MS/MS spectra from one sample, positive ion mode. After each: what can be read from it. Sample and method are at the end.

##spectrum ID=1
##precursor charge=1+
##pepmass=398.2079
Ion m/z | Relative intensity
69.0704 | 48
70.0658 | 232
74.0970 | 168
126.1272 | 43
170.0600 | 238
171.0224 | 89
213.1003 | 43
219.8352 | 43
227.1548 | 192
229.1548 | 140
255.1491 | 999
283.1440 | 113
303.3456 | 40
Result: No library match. Tentative formulas, best first: C22H28N3O4+, score 0.88. Top candidate: [M+H]+ of C22H27N3O4. If C22H28N3O4+: peaks explained: 283.1440 C17H19N2O2+, 255.1491 C16H19N2O+, 229.1548 C11H21N2O3+, 227.1548 C15H19N2+, 170.0600 C11H8NO+, 126.1272 C8H16N+, 74.0970 C4H12N+, 70.0658 C4H8N+, 69.0704 C5H9+. RT 220 s.

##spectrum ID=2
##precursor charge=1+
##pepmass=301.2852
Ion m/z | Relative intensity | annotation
57.0705 | 100 | C4H9+
61.9557 | 45 | 
64.9821 | 49 | 
70.0658 | 385 | C4H8N+
74.0970 | 999 | C4H12N+
120.0809 | 122 | C8H10N+
164.8885 | 54 | 
170.0600 | 201 | 
176.1439 | 365 | 
199.0867 | 80 | 
213.0647 | 141 | 
219.1695 | 232 | 
223.0502 | 66 | 
244.8029 | 50 | 
245.1289 | 130 | 
255.1487 | 266 | 
273.1008 | 67 | 
Result: Ion formula probably C17H37N2O2+. This scan alone may not settle the call. (p = 0.86). RT 220 s.

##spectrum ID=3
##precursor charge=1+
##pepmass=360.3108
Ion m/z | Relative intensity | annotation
57.0707 | 75 | C4H9+
74.0971 | 999 | C4H12N+
217.7779 | 283 | 
246.1245 | 54 | 
303.3115 | 54 | 
303.3456 | 72 | 
Result: Ion formula probably C20H42NO4+. (p = 0.81). RT 220 s.

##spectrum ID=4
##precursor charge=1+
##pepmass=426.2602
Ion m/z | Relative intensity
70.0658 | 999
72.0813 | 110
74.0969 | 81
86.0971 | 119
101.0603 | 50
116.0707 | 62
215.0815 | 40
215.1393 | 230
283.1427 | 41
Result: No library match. No formula scored well. Fragments with one fitting formula: 116.0707 C5H10NO2+, 101.0603 C5H9O2+, 74.0969 C4H12N+, 72.0813 C4H10N+. RT 220 s.

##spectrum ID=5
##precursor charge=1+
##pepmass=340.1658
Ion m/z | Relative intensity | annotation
199.0866 | 999 | C12H11N2O+
227.0816 | 874 | C13H11N2O2+
294.1608 | 133 | C18H20N3O+
340.1655 | 196 | precursor
Result: Tentatively Cc1nc(C(=O)NC(CC(C)C)C(=O)O)cc2c1[nH]c1ccccc12 or a related isomer (C19H21N3O3, [M+H]+). Likely class: Harmala alkaloids. (p = 0.51). RT 220 s.
Structure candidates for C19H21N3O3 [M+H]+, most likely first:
CCC(C)C(NC(=O)c1cc2c([nH]c3ccccc32)c(C)n1)C(=O)O 0.30
Cc1nc(C(=O)NC(CC(C)C)C(=O)O)cc2c1[nH]c1ccccc12 0.30
none of these 0.40

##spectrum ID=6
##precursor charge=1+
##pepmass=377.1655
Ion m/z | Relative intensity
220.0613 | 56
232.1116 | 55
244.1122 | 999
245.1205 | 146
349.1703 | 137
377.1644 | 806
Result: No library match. Tentative formulas, best first: C26H21N2O+, score 0.22. Losses from the precursor: CO to 349.1703. RT 221 s.

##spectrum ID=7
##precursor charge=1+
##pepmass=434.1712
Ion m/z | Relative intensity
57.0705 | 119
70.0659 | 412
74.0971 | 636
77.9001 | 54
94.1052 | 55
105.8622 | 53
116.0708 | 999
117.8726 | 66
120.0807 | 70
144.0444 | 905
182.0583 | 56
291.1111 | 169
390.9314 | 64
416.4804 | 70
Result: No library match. Tentative formulas, best first: C24H24N3O5+, score 0.76. Top candidate: [M+H]+ of C24H23N3O5. If C24H24N3O5+: main product ions: 144.0444 C9H6NO+, 120.0807 C8H10N+, 116.0708 C5H10NO2+, 74.0971 C4H12N+, 70.0659 C4H8N+, 57.0705 C4H9+. RT 221 s.

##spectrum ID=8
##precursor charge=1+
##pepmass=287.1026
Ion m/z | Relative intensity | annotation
112.0396 | 86 | C5H6NO2+
120.0810 | 999 | C8H10N+
140.0343 | 208 | C6H6NO3+
223.0856 | 60 | 
241.0973 | 675 | C14H13N2O2+
Result: [M+H]+ of C15H14N2O4; best candidate, uncertain: O=C(NC(Cc1ccccc1)C(=O)O)c1ncccc1O. Likely class: Carboxylic acids and derivatives. (p = 0.69). RT 222 s.
Structure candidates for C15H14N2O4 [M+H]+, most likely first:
O=C(NC(Cc1ccccc1)C(=O)O)c1ncccc1O 0.69
none of these 0.31

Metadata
Organism or sample type: Bacillus subtilis
Sample: treatment: untreated control
Title: ChemProp2-Xenobiotic Metabolism
